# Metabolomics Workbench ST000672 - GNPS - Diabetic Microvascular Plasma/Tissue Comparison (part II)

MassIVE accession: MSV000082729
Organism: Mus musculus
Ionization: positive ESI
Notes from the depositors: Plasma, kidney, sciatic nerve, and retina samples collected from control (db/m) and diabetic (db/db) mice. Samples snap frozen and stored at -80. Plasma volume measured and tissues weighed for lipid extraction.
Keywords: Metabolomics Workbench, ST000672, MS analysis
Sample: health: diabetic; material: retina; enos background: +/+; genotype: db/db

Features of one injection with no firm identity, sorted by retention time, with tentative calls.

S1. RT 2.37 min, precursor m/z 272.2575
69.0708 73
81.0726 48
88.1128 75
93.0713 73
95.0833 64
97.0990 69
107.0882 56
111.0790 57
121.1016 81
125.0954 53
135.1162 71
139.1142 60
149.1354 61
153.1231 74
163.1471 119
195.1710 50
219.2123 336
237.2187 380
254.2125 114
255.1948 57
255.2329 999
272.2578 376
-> Best ion formula, uncertain: C16H34NO2+. This ion alone may not settle the call.
Assigned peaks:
69.0708 = C5H9+
121.1016 = C9H13+
125.0954 = C8H13O+
135.1162 = C10H15+
219.2123 = C16H27+ (loss of 2 H2O + NH3)
255.2329 = C16H31O2+ (loss of NH3)
272.2578 = C16H34NO2+ (precursor)

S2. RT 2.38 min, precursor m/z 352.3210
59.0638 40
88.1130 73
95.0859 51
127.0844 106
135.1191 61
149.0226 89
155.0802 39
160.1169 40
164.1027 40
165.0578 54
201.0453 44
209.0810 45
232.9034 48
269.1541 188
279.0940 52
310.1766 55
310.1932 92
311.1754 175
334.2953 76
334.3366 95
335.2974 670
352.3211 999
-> Best ion formula, uncertain: C22H42NO2+.

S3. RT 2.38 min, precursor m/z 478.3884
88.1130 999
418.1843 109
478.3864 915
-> Best ion formula, uncertain: C29H52NO4+.
Assigned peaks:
88.1130 = C5H14N+
478.3864 = C29H52NO4+ (precursor)

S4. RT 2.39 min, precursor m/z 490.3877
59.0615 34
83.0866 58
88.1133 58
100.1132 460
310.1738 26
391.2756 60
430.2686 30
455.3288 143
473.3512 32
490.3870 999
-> Best ion formula, uncertain: C30H52NO4+. Class: Steroids and steroid derivatives. This scan alone may not settle the call.
Assigned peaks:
83.0866 = C6H11+
88.1133 = C5H14N+
100.1132 = C6H14N+
490.3870 = C30H52NO4+ (precursor)

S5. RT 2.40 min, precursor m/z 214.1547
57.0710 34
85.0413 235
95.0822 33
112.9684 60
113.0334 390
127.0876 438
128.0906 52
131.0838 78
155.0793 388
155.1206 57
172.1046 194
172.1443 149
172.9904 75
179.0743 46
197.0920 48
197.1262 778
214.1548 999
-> Best ion formula, uncertain: C10H20N3O2+. This scan alone may not settle the call.

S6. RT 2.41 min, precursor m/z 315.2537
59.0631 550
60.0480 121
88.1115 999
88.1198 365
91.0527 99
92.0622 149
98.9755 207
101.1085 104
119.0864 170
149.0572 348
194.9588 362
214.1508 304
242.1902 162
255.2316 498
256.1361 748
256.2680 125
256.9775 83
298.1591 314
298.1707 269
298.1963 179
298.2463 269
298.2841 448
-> Precursor loses C2H4O2 to 255.2316. Small ions: 101.1085 C5H13N2+, 88.1115 C5H14N+. No formula scored well. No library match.

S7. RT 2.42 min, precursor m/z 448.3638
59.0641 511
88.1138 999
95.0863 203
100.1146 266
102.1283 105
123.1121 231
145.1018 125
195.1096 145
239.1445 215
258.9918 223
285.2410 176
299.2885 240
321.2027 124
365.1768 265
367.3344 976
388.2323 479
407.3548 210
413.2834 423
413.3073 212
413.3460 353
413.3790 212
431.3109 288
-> Small ions: 145.1018 C11H13+, 102.1283 C6H16N+, 95.0863 C7H11+. No formula scored well. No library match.

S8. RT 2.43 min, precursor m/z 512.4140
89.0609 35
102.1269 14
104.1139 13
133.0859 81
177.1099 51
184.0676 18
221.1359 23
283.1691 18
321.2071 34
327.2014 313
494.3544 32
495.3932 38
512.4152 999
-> Best ion formula, uncertain: C26H58NO8+. This scan alone may not settle the call.
Assigned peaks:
89.0609 = C4H9O2+
133.0859 = C6H13O3+
327.2014 = C14H31O8+
512.4152 = C26H58NO8+ (precursor)
Possible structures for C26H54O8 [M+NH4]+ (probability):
Dodecylheptaglycol, CCCCCCCCCCCCOCCOCCOCCOCCOCCOCCOCCO: 0.24
CCCCCCOCCOCCOCCOCCOCCOCCOCCOCCCCCC: 0.03
other: 0.73

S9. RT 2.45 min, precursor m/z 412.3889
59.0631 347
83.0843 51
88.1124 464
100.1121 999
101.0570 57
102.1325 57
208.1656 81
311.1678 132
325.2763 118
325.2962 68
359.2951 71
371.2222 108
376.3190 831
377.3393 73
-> Small ions: 100.1121 C6H14N+, 88.1124 C5H14N+, 83.0843 C6H11+. No formula scored well. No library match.

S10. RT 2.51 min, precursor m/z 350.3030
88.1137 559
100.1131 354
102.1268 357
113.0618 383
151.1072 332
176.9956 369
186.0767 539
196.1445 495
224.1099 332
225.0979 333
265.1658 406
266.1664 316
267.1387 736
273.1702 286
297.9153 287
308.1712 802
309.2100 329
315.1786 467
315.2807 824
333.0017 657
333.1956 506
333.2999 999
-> Small ions: 151.1072 C5H15N2O3+, 102.1268 C6H16N+, 100.1131 C6H14N+. No formula scored well. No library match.

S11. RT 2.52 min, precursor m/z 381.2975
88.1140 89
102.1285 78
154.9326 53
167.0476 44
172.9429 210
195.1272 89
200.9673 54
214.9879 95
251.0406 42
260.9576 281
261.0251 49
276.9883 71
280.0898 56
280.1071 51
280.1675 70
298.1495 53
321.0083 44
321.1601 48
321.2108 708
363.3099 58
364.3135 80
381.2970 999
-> Small ions: 102.1285 C6H16N+. No formula scored well. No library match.

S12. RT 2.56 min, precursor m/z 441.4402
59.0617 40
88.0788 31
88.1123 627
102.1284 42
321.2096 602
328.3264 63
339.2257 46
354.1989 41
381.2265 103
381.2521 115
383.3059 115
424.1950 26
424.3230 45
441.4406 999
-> Small ions: 102.1284 C6H16N+, 88.1123 C5H14N+. No formula scored well. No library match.

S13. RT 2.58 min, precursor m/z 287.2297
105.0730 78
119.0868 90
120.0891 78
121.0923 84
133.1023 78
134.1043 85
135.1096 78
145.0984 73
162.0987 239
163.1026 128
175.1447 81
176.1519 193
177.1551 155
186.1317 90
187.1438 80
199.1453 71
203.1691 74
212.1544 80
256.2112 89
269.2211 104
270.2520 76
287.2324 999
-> Precursor loses H2O to 269.2211. No formula scored well. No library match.

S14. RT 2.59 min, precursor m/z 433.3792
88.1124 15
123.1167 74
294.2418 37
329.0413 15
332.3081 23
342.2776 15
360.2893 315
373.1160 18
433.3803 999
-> Best ion formula, uncertain: C27H49N2O2+.
Assigned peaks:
88.1124 = C5H14N+
123.1167 = C9H15+
294.2418 = C18H32NO2+
360.2893 = C23H38NO2+ (loss of C4H11N)
433.3803 = C27H49N2O2+ (precursor)

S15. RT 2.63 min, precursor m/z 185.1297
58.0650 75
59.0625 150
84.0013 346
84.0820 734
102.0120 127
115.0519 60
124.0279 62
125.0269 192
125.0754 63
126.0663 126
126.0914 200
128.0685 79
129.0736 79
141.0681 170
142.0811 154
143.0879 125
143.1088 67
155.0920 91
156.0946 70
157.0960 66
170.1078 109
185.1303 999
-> Small ions: 84.0820 C5H10N+, 58.0650 C3H8N+. Often a marker: 84.0820 (lysine or pipecolate immonium); isomers are possible. No formula scored well. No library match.

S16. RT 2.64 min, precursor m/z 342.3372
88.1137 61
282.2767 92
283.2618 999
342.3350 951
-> Tentative formulas, best first: C21H44NO2+ 0.51. Top candidate: [M+H]+ of C21H43NO2. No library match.

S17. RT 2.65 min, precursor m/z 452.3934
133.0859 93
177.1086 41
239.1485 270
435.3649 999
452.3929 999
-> [M+NH4]+ of C24H50O6; a weak lead is CCCCCCCCCCCCCCOCCOCCOCCOCCOCCO or something close to it. This scan alone may not settle the call.
Assigned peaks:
239.1485 = C10H23O6+
435.3649 = C24H51O6+ (loss of NH3)
452.3929 = C24H54NO6+ (precursor)
Possible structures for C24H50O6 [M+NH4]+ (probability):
CCCCCCCCCCCCCCOCCOCCOCCOCCOCCO: 0.57
other: 0.43

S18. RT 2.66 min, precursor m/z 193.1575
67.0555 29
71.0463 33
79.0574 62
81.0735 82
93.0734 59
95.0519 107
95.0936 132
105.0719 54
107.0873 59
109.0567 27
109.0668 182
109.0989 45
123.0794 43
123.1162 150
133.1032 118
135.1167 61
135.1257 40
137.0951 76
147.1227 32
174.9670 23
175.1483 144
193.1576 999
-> Ion formula C13H21O+; adduct and structure open.

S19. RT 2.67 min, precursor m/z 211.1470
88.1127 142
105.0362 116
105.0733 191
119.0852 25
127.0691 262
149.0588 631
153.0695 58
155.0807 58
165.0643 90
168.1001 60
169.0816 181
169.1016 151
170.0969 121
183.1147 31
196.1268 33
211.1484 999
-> Precursor loses C3H6 to 169.1016. Small ions: 169.1016 C13H13+, 88.1127 C5H14N+. No formula scored well. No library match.

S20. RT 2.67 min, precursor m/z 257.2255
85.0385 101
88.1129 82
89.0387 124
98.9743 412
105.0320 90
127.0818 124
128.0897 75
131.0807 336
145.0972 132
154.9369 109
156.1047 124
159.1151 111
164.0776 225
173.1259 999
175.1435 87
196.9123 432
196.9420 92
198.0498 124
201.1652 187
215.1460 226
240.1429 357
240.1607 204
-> Small ions: 89.0387 C7H5+. No formula scored well. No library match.

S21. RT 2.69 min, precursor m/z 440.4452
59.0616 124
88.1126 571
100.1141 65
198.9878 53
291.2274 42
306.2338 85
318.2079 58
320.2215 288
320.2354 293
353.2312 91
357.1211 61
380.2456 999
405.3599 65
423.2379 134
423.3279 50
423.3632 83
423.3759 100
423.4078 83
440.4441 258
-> Small ions: 88.1126 C5H14N+, 59.0616 C2H7N2+. No formula scored well. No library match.

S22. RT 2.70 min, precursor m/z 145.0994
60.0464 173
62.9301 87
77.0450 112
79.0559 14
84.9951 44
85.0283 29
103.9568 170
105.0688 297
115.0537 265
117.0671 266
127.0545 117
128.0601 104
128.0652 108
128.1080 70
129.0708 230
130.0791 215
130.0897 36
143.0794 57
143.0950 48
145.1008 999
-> Best ion formula, uncertain: C11H13+.
